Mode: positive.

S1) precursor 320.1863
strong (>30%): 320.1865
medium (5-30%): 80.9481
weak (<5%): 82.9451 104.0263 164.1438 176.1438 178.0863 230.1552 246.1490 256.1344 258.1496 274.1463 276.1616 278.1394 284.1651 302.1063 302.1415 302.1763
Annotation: Ion formula probably C18H26NO4+. This scan alone may not settle the call. tR 45 s.

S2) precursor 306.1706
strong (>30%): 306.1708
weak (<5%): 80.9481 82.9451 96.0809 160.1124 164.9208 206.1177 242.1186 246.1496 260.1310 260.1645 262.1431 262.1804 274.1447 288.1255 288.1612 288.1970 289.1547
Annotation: Composition C17H24NO4+; not identified further. This scan alone may not settle the call. tR 45 s.

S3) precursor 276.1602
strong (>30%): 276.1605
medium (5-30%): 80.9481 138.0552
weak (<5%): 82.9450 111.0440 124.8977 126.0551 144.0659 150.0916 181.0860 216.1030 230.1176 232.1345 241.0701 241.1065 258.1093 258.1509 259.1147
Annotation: Composition C16H22NO3+; not identified further. tR 47 s.

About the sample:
Source given for the study: environmental samples
Instrument: Q Exactive
Study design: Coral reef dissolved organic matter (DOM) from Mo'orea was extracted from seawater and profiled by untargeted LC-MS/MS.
Method: Q Exactive LC-MS/MS, PPL extract
Setting: coral reef, Mo'orea
Material: seawater DOM (PPL extract)
Data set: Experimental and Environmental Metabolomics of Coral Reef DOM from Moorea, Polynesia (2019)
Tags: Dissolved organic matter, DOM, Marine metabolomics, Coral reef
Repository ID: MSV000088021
